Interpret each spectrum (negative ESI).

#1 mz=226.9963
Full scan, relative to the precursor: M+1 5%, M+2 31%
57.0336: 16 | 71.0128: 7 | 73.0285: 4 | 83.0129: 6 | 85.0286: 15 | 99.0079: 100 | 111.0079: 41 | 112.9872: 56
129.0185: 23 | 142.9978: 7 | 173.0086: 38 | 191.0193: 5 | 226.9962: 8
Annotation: C6H8ClO7-; most likely C6H9ClO7 as [M-H]-. No structure assigned. Estimated probability 0.81. Elutes at 511 s. CE 30.
Peak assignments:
- m/z 226.9962 C6H8ClO7- precursor
- m/z 191.0193 C6H7O7-
- m/z 173.0086 C6H5O6-
- m/z 142.9978 C5H3O5-
- m/z 129.0185 C5H5O4-
- m/z 112.9872 C4HO4-
- m/z 111.0079 C5H3O3-
- m/z 99.0079 C4H3O3-
- m/z 85.0286 C4H5O2-
- m/z 83.0129 C4H3O2-
- m/z 73.0285 C3H5O2-
- m/z 71.0128 C3H3O2-
- m/z 57.0336 C3H5O-
Chance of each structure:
- O=C1OC(C(O)CO)C2(O)OC12O as [M+Cl]- (0.08)
- 5-[(1S)-1,2-dihydroxyethyl]-4-hydroperoxyoxolane-2,3-dione, O=C1OC(C(O)CO)C(OO)C1=O as [M+Cl]- (0.07)
- 5-[(1S)-1,2-dihydroxyethyl]-3,3-dihydroxyoxolane-2,4-dione, O=C1OC(C(O)CO)C(=O)C1(O)O as [M+Cl]- (0.06)
- O=C(O)C(O)C(O)C(Cl)C(O)C(=O)O as [M-H]- (in silico) (0.04)
- not listed (0.75)

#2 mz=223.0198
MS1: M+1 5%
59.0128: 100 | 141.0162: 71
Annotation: Likely salt cluster ion: C6H9O6Na2-. Estimated probability 0.97. Elutes at 511 s. CE 30.

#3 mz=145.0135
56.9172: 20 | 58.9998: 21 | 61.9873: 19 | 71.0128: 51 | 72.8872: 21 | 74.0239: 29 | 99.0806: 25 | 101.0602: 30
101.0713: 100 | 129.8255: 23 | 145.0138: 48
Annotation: The ion is C5H5O5-. A better scan would help confirm this. The spectrum may be mixed. Elutes at 511 s. CE 30.

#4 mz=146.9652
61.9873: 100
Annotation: Reads as inorganic or metal-containing ion. Estimated probability 0.65. Elutes at 512 s. CE 30.

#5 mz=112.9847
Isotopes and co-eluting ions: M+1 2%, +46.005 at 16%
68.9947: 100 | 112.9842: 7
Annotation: [M-H]- of C2HF3O2, probably Trifluoroacetic acid, O=C(O)C(F)(F)F. Likely class: Carboxylic acids and derivatives. A better scan would help confirm this. Estimated probability 0.77. Elutes at 512 s. CE 30.
Peak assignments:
- m/z 112.9842 C2F3O2- precursor
- m/z 68.9947 CF3-
Chance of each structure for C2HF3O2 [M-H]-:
- Trifluoroacetic acid, O=C(O)C(F)(F)F (0.77)
- not listed (0.23)

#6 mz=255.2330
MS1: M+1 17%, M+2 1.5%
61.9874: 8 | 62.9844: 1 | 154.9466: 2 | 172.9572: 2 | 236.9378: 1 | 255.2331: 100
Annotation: The ion is C16H31O2-. Elutes at 513 s. CE 30.

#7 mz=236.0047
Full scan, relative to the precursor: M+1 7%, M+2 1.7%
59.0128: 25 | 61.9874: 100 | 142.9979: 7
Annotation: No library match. Formula candidates: C6H6NO9- (86% of fragment height); C7H10NO4S2- (86% of fragment height). Assuming C6H6NO9-: assigned ions: 142.9979 C5H3O5-, 59.0128 C2H3O2-. Elutes at 513 s. CE 30.

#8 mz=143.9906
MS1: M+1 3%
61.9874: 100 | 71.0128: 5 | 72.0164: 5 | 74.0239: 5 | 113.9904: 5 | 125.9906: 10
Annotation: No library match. Formula: undetermined. Elutes at 513 s. CE 30.

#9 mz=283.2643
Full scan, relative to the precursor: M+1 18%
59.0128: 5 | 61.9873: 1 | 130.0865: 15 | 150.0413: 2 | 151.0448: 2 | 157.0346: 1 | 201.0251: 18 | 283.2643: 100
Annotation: Tentative composition C18H35O2-. Elutes at 514 s. CE 30.

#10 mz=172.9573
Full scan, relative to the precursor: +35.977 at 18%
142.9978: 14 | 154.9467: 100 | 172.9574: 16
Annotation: Reads as inorganic or metal-containing ion. Estimated probability 0.80. Elutes at 515 s. CE 30.

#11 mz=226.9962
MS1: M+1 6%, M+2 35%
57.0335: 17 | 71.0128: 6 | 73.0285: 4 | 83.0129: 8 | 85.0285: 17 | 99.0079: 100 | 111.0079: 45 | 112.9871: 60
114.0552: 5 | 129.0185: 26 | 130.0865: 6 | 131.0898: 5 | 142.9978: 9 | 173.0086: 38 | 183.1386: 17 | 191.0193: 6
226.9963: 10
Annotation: C6H8ClO7-; most likely C6H9ClO7 as [M-H]-. No structure assigned. Estimated probability 0.80. Elutes at 515 s. CE 30.
Peak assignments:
- m/z 226.9963 C6H8ClO7- precursor
- m/z 191.0193 C6H7O7-
- m/z 173.0086 C6H5O6-
- m/z 142.9978 C5H3O5-
- m/z 129.0185 C5H5O4-
- m/z 112.9871 C4HO4-
- m/z 111.0079 C5H3O3-
- m/z 99.0079 C4H3O3-
- m/z 85.0285 C4H5O2-
- m/z 83.0129 C4H3O2-
- m/z 73.0285 C3H5O2-
- m/z 71.0128 C3H3O2-
- m/z 57.0335 C3H5O-
Chance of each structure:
- O=C1OC(C(O)CO)C2(O)OC12O as [M+Cl]- (0.08)
- 5-[(1S)-1,2-dihydroxyethyl]-4-hydroperoxyoxolane-2,3-dione, O=C1OC(C(O)CO)C(OO)C1=O as [M+Cl]- (0.07)
- 5-[(1S)-1,2-dihydroxyethyl]-3,3-dihydroxyoxolane-2,4-dione, O=C1OC(C(O)CO)C(=O)C1(O)O as [M+Cl]- (0.06)
- O=C(O)C(O)C(O)C(Cl)C(O)C(=O)O as [M-H]- (in silico) (0.04)
- not listed (0.75)

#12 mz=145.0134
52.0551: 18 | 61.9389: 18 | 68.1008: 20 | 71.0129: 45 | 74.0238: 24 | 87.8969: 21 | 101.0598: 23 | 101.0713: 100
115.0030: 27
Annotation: Tentative composition C5H5O5-. A better scan would help confirm this. The spectrum may be mixed. Elutes at 515 s. CE 30.

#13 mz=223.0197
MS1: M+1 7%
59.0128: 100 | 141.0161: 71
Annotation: Likely salt cluster ion: C6H9O6Na2-. Estimated probability 0.97. Elutes at 515 s. CE 30.

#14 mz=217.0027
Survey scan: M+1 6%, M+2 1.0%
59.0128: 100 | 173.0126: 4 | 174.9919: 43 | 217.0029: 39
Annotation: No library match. Formula candidates: C4H11O6P2- (83% of fragment height); C5H5N4O4S- (90% of fragment height). Precursor loses C2H2O to 174.9919. Elutes at 516 s. CE 30.

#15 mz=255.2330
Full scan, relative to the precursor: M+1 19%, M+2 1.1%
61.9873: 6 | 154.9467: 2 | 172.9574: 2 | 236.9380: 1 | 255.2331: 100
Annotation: Tentative composition C16H31O2-. Elutes at 516 s. CE 30.

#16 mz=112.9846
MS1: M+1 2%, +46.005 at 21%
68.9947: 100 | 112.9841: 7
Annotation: [M-H]- of C2HF3O2, probably Trifluoroacetic acid, O=C(O)C(F)(F)F. A better scan would help confirm this. Estimated probability 0.77. Elutes at 516 s. CE 30.
Peak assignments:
- m/z 112.9841 C2F3O2- precursor
- m/z 68.9947 CF3-
Chance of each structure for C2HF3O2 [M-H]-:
- Trifluoroacetic acid, O=C(O)C(F)(F)F (0.77)
- not listed (0.23)

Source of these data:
Sample origin: Mus musculus
Instrument: Thermo Q Exactive HF-X Orbitrap
Method: HILIC negative mode
Genotype: hepatic Pptc7 knockout
Material: Liver
Treatment: fasting 18 h
Extract: acetonitrile/methanol/water 4/4/2
This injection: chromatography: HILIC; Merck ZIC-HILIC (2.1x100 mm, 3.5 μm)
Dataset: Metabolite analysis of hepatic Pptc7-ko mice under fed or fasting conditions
